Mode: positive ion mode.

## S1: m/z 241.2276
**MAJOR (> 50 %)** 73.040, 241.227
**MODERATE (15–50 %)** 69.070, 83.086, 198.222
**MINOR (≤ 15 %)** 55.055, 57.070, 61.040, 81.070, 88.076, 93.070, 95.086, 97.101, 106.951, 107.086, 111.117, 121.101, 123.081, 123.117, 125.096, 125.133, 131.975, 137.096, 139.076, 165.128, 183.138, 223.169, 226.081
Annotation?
C14H29N2O+; most likely C14H28N2O as [M+H]+. No structure assigned. Confidence 0.86. Eluted at 4.3 min.
Ranked candidates for C14H28N2O [M+H]+: 5,5-dipentyl-1,3-diazinan-2-one, CCCCCC1(CCCCC)CNC(=O)NC1 8% | 4-undecylimidazolidin-2-one, CCCCCCCCCCCC1CNC(=O)N1 8% | other 84%
Assigned peaks: 241.227: C14H29N2O+ (precursor) | 198.222: C13H28N+ | 125.133: C9H17+ | 125.096: C8H13O+ | 123.117: C9H15+ | 123.081: C8H11O+ | 121.101: C9H13+ | 111.117: C8H15+ | 107.086: C8H11+ | 97.101: C7H13+ | 95.086: C7H11+ | 83.086: C6H11+ | 81.070: C6H9+ | 73.040: C2H5N2O+ | 69.070: C5H9+ | 57.070: C4H9+ | 55.055: C4H7+

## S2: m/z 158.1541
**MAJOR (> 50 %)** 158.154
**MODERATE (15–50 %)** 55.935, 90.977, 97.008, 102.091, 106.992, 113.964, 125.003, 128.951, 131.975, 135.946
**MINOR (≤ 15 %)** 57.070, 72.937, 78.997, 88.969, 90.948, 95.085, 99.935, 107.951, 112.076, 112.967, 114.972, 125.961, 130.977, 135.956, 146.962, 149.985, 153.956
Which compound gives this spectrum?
Ion formula C9H20NO+; adduct and structure open. A better scan would help confirm this. Some main peaks are unassigned, so the spectrum may be mixed. Eluted at 4.5 min.

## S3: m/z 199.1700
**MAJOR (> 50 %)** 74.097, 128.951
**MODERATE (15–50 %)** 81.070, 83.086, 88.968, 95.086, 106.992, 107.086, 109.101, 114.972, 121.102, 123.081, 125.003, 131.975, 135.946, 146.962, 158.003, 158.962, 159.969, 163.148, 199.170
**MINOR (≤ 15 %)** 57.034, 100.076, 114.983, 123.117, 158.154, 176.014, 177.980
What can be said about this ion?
C12H23O2+; most likely C12H22O2 as [M+H]+. No structure assigned. Some main peaks are unassigned, so the spectrum may be mixed. Eluted at 4.3 min.

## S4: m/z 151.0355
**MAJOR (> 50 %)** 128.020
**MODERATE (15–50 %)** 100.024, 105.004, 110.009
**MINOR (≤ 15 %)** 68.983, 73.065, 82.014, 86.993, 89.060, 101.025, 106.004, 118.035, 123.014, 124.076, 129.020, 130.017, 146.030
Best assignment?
Probably not a sample metabolite as such: magnesium adduct ion, MgC5H7N2O2+. Confidence 0.79. Eluted at 4.6 min.

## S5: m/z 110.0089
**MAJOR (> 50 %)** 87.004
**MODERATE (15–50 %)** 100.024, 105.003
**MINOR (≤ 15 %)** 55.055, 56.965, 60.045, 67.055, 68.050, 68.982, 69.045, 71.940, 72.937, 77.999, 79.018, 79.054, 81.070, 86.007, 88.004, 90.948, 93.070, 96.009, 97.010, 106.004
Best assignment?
Probably not a sample metabolite as such: magnesium adduct ion, MgC3H4NO2+. Confidence 0.94. Eluted at 4.3 min.

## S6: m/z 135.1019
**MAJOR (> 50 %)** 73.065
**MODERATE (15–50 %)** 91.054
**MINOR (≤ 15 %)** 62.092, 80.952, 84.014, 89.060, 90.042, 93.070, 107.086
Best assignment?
Likely 2-(2-Ethoxyethoxy)ethanol, CCOCCOCCO (C6H14O3, [M+H]+). Class: Organooxygen compounds. A better scan would help confirm this. Confidence 0.78. Eluted at 4.5 min.
Ranked candidates for C6H14O3 [M+H]+: 2-(2-Ethoxyethoxy)ethanol, CCOCCOCCO 78% | other 22%
Assigned peaks: 89.060: C4H9O2+ | 73.065: C4H9O+

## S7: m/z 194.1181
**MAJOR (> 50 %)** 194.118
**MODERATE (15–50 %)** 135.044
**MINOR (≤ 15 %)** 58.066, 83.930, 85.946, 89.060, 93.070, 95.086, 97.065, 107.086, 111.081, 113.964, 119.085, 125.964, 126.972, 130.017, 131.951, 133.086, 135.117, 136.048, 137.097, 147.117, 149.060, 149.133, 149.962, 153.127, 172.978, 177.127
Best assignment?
Best ion formula, uncertain: C11H16NO2+. Confidence 0.66. Eluted at 4.2 min.
Ranked candidates for C11H16NO2 [M]+: (3-carboxyphenyl)methyl-trimethylazanium, C[N+](C)(C)Cc1cccc(C(=O)O)c1 46% | (4-carboxyphenyl)methyl-trimethylazanium, C[N+](C)(C)Cc1ccc(C(=O)O)cc1 5% | other 49%
Assigned peaks: 194.118: C11H16NO2+ (precursor) | 149.060: C9H9O2+ | 137.097: C9H13O+ | 135.117: C10H15+ | 135.044: C8H7O2+ | 119.085: C9H11+ | 111.081: C7H11O+ | 107.086: C8H11+ | 97.065: C6H9O+ | 95.086: C7H11+ | 93.070: C7H9+ | 58.066: C3H8N+

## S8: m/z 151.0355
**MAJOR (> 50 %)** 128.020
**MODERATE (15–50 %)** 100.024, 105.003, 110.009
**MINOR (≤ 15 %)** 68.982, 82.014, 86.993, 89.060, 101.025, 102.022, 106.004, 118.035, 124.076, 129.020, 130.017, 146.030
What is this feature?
Probably not a sample metabolite as such: magnesium adduct ion, MgC5H7N2O2+. Confidence 0.79. Eluted at 4.3 min.

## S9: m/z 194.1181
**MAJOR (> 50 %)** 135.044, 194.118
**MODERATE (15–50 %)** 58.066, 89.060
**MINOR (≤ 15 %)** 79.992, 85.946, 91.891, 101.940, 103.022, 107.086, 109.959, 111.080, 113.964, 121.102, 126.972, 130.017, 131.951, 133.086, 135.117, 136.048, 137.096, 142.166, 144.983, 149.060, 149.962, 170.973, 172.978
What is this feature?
Best ion formula, uncertain: C11H16NO2+. Confidence 0.66. Eluted at 4.4 min.
Ranked candidates for C11H16NO2 [M]+: (3-carboxyphenyl)methyl-trimethylazanium, C[N+](C)(C)Cc1cccc(C(=O)O)c1 47% | (4-carboxyphenyl)methyl-trimethylazanium, C[N+](C)(C)Cc1ccc(C(=O)O)cc1 5% | other 48%
Assigned peaks: 194.118: C11H16NO2+ (precursor) | 149.060: C9H9O2+ | 137.096: C9H13O+ | 135.117: C10H15+ | 135.044: C8H7O2+ | 121.102: C9H13+ | 111.080: C7H11O+ | 107.086: C8H11+ | 58.066: C3H8N+

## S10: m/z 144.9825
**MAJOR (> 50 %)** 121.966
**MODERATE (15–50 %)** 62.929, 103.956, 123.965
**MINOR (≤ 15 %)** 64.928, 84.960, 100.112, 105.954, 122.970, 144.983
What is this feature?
Likely inorganic or metal-containing ion. Confidence 0.80. Eluted at 4.6 min.

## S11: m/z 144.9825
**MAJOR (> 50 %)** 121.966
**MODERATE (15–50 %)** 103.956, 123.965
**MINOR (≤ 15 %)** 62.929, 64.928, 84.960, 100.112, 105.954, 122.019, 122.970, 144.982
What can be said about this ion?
Likely inorganic or metal-containing ion. Confidence 0.80. Eluted at 4.4 min.

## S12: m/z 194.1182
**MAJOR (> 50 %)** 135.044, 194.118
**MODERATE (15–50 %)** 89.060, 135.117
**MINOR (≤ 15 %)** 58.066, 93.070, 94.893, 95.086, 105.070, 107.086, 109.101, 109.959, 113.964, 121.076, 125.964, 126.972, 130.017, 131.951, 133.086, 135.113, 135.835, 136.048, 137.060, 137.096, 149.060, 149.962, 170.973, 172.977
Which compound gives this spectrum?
Best ion formula, uncertain: C11H16NO2+. Confidence 0.66. Eluted at 4.6 min.
Ranked candidates for C11H16NO2 [M]+: (3-carboxyphenyl)methyl-trimethylazanium, C[N+](C)(C)Cc1cccc(C(=O)O)c1 46% | (4-carboxyphenyl)methyl-trimethylazanium, C[N+](C)(C)Cc1ccc(C(=O)O)cc1 5% | other 49%
Assigned peaks: 194.118: C11H16NO2+ (precursor) | 149.060: C9H9O2+ | 137.096: C9H13O+ | 137.060: C8H9O2+ | 135.117: C10H15+ | 135.044: C8H7O2+ | 109.101: C8H13+ | 107.086: C8H11+ | 105.070: C8H9+ | 95.086: C7H11+ | 93.070: C7H9+ | 58.066: C3H8N+

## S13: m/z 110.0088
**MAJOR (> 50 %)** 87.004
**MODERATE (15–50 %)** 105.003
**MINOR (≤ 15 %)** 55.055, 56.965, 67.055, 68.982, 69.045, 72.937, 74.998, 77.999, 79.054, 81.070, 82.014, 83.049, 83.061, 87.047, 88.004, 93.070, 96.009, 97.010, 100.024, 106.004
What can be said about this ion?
Probably not a sample metabolite as such: magnesium adduct ion, MgC3H4NO2+. Confidence 0.94. Eluted at 4.5 min.

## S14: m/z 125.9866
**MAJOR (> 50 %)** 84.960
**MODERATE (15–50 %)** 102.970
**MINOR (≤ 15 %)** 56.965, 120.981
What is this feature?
Probably not a sample metabolite as such: calcium adduct ion, CaC3H4NO2+. Confidence 0.65. Eluted at 4.5 min.

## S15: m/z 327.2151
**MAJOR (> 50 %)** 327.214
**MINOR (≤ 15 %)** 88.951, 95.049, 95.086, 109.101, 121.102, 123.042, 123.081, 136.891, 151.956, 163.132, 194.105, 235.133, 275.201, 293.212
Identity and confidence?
Best ion formula, uncertain: C16H32NaO5+. Another ion of the same compound would help confirm this. Eluted at 4.4 min.

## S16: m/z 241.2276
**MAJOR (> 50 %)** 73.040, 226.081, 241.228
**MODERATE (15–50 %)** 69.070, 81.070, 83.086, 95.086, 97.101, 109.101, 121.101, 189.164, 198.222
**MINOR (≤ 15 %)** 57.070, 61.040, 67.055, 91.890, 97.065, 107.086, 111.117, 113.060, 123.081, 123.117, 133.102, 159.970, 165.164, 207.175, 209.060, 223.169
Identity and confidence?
C14H29N2O+; most likely C14H28N2O as [M+H]+. No structure assigned. A better scan would help confirm this. Confidence 0.80. Eluted at 4.5 min.
Assigned peaks: 241.228: C14H29N2O+ (precursor) | 198.222: C13H28N+ | 165.164: C12H21+ | 123.117: C9H15+ | 123.081: C8H11O+ | 121.101: C9H13+ | 111.117: C8H15+ | 109.101: C8H13+ | 107.086: C8H11+ | 97.101: C7H13+ | 97.065: C6H9O+ | 95.086: C7H11+ | 83.086: C6H11+ | 81.070: C6H9+ | 73.040: C2H5N2O+ | 69.070: C5H9+ | 67.055: C5H7+ | 57.070: C4H9+

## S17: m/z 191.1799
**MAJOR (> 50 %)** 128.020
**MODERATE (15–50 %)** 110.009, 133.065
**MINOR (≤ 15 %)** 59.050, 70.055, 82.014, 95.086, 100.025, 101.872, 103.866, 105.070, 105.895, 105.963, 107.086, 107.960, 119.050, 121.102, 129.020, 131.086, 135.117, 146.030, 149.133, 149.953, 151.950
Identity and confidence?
Best ion formula, uncertain: C14H23+. A better scan would help confirm this. Some main peaks are unassigned, so the spectrum may be mixed. Eluted at 4.5 min.

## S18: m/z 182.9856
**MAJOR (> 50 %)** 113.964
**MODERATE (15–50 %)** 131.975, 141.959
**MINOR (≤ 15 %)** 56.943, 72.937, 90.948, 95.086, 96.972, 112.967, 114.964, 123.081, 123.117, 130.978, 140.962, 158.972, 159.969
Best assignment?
Likely inorganic or metal-containing ion. Confidence 0.80. Eluted at 4.3 min.

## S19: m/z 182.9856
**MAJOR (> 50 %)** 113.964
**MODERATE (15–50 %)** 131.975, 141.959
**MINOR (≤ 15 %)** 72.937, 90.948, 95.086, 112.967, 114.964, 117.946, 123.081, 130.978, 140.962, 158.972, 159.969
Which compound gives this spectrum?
Likely inorganic or metal-containing ion. Confidence 0.80. Eluted at 4.6 min.

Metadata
Sample metadata: a blank or control run
